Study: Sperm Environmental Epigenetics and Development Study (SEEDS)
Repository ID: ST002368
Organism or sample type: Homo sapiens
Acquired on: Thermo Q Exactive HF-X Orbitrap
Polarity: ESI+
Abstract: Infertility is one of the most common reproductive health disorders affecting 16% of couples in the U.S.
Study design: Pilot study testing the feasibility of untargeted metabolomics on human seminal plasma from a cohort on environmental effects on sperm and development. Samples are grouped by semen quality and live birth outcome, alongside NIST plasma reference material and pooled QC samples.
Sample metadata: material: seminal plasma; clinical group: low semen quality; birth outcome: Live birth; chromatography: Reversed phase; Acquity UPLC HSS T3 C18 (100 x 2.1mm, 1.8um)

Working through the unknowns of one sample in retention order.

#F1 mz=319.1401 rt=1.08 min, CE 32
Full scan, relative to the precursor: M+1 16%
110.0715 | 999 (C5H8N3+); 319.1406 | 227 (C15H19N4O4+ precursor); 301.1297 | 108 (C15H17N4O3+ (loss of H2O)); 273.1347 | 77 (C14H17N4O2+ (loss of CH2O2)); 156.0769 | 74 (C6H10N3O2+); 138.0663 | 57 (C6H8N3O+)
Tentatively histidyltyrosine, NC(Cc1cnc[nH]1)C(=O)NC(Cc1ccc(O)cc1)C(=O)O or a related isomer (C15H18N4O4, [M+H]+). Class: Carboxylic acids and derivatives.
Chance of each structure for C15H18N4O4 [M+H]+: histidyltyrosine, NC(Cc1cnc[nH]1)C(=O)NC(Cc1ccc(O)cc1)C(=O)O (0.35); none of these (0.65)

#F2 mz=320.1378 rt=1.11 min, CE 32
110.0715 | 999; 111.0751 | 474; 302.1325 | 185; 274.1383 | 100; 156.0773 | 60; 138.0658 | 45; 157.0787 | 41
By mass alone: 156.0773 C6H10N3O2+, 110.0715 C5H8N3+. The spectrum may be mixed.

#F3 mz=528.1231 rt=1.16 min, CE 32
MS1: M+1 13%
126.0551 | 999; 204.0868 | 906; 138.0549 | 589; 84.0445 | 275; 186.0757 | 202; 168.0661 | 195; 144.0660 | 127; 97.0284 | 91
By mass alone: 168.0661 C8H10NO3+, 144.0660 C6H10NO3+, 138.0549 C7H8NO2+, 126.0551 C6H8NO2+, 97.0284 C5H5O2+, 84.0445 C4H6NO+. Candidate ion formulas, none certain: C17H27N3O14P+ 0.16.

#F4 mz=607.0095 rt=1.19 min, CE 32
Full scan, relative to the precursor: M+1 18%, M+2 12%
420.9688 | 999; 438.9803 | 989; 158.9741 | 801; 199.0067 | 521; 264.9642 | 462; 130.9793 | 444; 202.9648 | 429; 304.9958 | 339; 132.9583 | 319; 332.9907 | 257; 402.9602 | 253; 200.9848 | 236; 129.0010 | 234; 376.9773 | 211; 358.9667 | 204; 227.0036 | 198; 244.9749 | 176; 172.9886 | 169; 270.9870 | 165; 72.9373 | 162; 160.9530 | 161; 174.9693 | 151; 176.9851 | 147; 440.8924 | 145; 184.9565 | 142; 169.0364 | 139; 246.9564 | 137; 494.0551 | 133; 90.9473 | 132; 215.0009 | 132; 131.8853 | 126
Likely inorganic or metal-containing ion.

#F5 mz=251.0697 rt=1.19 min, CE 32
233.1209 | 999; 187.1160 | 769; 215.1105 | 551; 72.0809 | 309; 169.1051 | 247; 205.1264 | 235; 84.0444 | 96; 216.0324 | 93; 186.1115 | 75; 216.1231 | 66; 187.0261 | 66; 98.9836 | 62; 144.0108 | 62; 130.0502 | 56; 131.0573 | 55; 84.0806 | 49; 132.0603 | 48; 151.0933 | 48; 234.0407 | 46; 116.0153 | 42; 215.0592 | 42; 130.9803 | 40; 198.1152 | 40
By mass alone: 130.0502 C5H8NO3+, 84.0444 C4H6NO+, 72.0809 C4H10N+. The spectrum may be mixed.

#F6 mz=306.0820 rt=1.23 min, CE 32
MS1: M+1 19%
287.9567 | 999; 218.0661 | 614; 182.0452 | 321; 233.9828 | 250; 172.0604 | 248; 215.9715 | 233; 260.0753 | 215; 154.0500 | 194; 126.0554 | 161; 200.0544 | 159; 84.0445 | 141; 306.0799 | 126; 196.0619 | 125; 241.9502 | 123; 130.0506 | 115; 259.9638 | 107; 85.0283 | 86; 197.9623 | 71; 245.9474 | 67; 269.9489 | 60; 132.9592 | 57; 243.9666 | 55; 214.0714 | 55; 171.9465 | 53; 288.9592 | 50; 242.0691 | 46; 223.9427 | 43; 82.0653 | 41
Tentative composition C11H16NO9+.

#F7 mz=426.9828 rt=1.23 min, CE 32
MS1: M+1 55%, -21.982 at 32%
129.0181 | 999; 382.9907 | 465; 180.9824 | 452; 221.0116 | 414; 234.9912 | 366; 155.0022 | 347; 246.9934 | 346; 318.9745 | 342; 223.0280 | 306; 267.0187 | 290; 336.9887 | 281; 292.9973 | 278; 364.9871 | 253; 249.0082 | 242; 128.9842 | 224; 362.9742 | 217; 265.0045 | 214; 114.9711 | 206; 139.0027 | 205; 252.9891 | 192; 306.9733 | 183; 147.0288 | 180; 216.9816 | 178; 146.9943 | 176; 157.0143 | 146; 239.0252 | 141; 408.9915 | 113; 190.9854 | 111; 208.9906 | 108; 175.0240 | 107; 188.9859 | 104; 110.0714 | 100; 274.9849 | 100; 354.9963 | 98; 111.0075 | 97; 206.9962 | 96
By mass alone: 147.0288 C5H7O5+, 111.0075 C5H3O3+, 110.0714 C5H8N3+.

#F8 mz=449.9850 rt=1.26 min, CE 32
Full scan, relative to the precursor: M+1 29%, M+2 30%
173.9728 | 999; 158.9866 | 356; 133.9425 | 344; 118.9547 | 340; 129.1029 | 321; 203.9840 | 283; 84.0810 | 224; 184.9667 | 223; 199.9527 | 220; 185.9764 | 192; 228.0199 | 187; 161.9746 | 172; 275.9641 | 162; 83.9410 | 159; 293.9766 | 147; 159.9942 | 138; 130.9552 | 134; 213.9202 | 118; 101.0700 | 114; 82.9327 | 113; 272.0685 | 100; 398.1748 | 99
Likely inorganic or metal-containing ion.

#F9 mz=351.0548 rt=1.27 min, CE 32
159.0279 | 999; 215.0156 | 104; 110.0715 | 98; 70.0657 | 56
By mass alone: 110.0715 C5H8N3+, 70.0657 C4H8N+. Candidate ion formulas, none certain: C11H12N4NaO8+ 0.49.

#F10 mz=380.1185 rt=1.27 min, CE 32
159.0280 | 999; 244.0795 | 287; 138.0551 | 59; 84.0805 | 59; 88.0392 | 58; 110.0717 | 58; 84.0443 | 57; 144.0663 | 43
By mass alone: 138.0551 C7H8NO2+, 110.0717 C5H8N3+, 88.0392 C3H6NO2+, 84.0805 C5H10N+, 84.0443 C4H6NO+. The spectrum may be mixed.

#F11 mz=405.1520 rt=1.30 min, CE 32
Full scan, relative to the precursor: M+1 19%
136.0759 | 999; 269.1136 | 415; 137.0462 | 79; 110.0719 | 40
By mass alone: 137.0462 C5H5N4O+, 136.0759 C8H10NO+. Candidate ion formulas, none certain: C17H21N6O6+ 0.25.

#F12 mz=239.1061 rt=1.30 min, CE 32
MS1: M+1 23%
239.1073 | 999 (C8H19N2O4S+ precursor); 131.1180 | 151 (C6H15N2O+); 84.0809 | 54 (C5H10N+); 144.9980 | 47; 220.9977 | 41; 225.0426 | 36; 193.0016 | 36; 88.0757 | 33 (C4H10NO+); 152.0384 | 24 (C4H10NO3S+ (loss of C4H9NO)); 129.1026 | 18 (C6H13N2O+); 166.9828 | 17; 137.0464 | 15; 112.0993 | 15; 108.0446 | 15 (C6H6NO+); 83.0601 | 14 (C4H7N2+); 179.9739 | 13; 84.9600 | 13; 143.1183 | 13 (C7H15N2O+ (loss of CH4O3S)); 224.9667 | 12; 130.9816 | 12; 225.9621 | 11; 70.0654 | 11 (C4H8N+); 226.9763 | 11; 192.0582 | 10; 222.9916 | 10; 174.9962 | 9; 195.0798 | 9 (C6H15N2O3S+ (loss of C2H4O)); 167.0848 | 9 (C5H15N2O2S+ (loss of C3H4O2)); 227.0255 | 9; 72.0809 | 9 (C4H10N+); 84.0906 | 8; 211.0137 | 8; 84.0445 | 8 (C4H6NO+); 81.0706 | 8 (C6H9+); 221.0919 | 7; 128.0953 | 7
Tentatively 4-(2-Hydroxyethyl)-1-piperazineethanesulfonic acid, O=S(=O)(O)CCN1CCN(CCO)CC1 (C8H18N2O4S, [M+H]+). Class: Diazinanes.
Chance of each structure for C8H18N2O4S [M+H]+: 4-(2-Hydroxyethyl)-1-piperazineethanesulfonic acid, O=S(=O)(O)CCN1CCN(CCO)CC1 (0.58); none of these (0.42)

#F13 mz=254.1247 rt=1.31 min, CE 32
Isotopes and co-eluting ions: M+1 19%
137.0459 | 999 (C5H5N4O+); 72.0810 | 266 (C4H10N+); 84.0445 | 219 (C4H6NO+); 110.0723 | 139; 127.0505 | 116 (C5H7N2O2+); 166.0953 | 112; 241.9723 | 89; 136.0774 | 87; 196.0900 | 84; 131.9616 | 82; 195.0873 | 75 (C8H11N4O2+ (loss of C2H5NO)); 90.9472 | 65; 130.0511 | 64; 118.9267 | 60; 84.0816 | 59 (C5H10N+)
Tentative composition C10H16N5O3+.
Chance of each structure for C10H12N4O3 [M+NH4]+: Didanosine, O=c1nc[nH]c2c1ncn2C1CCC(CO)O1 (0.30); none of these (0.70)

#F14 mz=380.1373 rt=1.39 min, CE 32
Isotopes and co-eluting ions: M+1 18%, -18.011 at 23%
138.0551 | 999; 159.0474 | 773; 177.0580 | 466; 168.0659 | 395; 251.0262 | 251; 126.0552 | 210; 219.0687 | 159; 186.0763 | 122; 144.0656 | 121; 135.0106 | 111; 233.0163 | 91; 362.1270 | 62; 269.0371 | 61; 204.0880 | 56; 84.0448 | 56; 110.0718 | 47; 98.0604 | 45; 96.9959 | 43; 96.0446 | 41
Precursor loses C8H13NO5 to 177.0580. By mass alone: 168.0659 C8H10NO3+, 144.0656 C6H10NO3+, 138.0551 C7H8NO2+, 126.0552 C6H8NO2+, 84.0448 C4H6NO+. Candidate ion formulas, none certain: C15H26NO8S+ 0.41.

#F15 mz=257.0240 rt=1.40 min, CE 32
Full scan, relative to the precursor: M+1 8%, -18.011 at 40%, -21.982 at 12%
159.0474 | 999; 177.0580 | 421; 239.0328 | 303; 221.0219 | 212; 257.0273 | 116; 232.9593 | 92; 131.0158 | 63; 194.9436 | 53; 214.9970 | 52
Precursor loses HPO3 to 177.0580, H3PO4 to 159.0474.

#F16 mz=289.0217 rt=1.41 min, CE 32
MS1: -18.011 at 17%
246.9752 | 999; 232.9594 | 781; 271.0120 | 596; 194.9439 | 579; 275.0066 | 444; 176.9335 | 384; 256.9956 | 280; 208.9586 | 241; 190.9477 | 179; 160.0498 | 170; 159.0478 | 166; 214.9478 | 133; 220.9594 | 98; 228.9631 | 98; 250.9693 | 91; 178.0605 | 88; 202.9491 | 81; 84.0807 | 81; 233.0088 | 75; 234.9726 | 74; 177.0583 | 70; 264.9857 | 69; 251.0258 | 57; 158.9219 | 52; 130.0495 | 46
Precursor loses H2O to 271.0120, CH4O to 256.9956, C3H6 to 246.9752, C4H8 to 232.9594. Candidate ion formulas, none certain: C13H15Cl2OS+ 0.52; C15H14BrO+ 0.21; C10H10ClN2O6+ 0.09. Assuming C13H15Cl2OS+: peaks explained: 275.0066 C12H13Cl2OS+, 271.0120 C13H13Cl2S+, 256.9956 C12H11Cl2S+, 246.9752 C10H9Cl2OS+, 232.9594 C9H7Cl2OS+, 220.9594 C8H7Cl2OS+, 214.9478 C9H5Cl2S+, 208.9586 C7H7Cl2OS+, 202.9491 C8H5Cl2S+, 194.9439 C6H5Cl2OS+, 190.9477 C7H5Cl2S+, 176.9335 C6H3Cl2S+.
